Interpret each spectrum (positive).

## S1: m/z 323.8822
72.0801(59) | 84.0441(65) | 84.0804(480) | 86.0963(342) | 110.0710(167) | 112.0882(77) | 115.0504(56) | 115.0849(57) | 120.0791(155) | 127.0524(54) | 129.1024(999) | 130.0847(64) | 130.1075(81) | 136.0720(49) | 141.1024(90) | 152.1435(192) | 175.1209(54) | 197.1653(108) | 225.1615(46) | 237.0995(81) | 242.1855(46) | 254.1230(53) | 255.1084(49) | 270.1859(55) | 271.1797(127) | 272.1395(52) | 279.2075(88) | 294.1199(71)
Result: Low-mass fragments fit 115.0849 C5H11N2O+, 86.0963 C5H12N+, 84.0804 C5H10N+, 84.0441 C4H6NO+, 72.0801 C4H10N+. Commonly read as 86.0963 (leucine or isoleucine immonium), 84.0804 (lysine or pipecolate immonium), though other structures fit. No confident formula. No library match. Retention time: 3.1 min.

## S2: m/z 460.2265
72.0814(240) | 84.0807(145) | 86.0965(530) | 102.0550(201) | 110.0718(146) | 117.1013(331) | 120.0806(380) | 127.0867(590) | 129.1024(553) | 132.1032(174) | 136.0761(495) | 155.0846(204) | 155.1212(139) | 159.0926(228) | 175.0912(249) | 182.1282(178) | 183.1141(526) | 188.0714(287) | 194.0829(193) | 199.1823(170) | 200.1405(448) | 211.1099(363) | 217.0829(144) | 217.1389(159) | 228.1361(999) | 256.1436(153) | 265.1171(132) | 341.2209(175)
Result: Low-mass fragments fit 155.0846 C12H11+, 127.0867 C6H11N2O+, 117.1013 C5H13N2O+, 102.0550 C4H8NO2+, 86.0965 C5H12N+, 84.0807 C5H10N+, 72.0814 C4H10N+. Commonly read as 86.0965 (leucine or isoleucine immonium), though other structures fit. No confident formula. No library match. Retention time: 3.1 min.

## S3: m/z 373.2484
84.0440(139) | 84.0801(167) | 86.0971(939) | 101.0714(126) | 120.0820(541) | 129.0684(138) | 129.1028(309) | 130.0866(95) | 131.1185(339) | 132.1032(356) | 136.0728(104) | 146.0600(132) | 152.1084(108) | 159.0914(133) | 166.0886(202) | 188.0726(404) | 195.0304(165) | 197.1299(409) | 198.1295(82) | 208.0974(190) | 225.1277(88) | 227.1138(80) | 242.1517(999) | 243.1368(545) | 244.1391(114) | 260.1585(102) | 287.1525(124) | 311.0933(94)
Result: Low-mass fragments fit 101.0714 C4H9N2O+, 86.0971 C5H12N+, 84.0801 C5H10N+, 84.0440 C4H6NO+. Commonly read as 86.0971 (leucine or isoleucine immonium), 84.0801 (lysine or pipecolate immonium), though other structures fit. No confident formula. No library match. Retention time: 3.1 min.

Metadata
Source: Mus musculus
Mass spectrometer: impact
Preparation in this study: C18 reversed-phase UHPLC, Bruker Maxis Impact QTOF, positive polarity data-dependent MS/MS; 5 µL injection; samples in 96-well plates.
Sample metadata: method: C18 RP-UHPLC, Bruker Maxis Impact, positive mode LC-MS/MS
Keywords: GNPS, Metabolomics, mus musculus
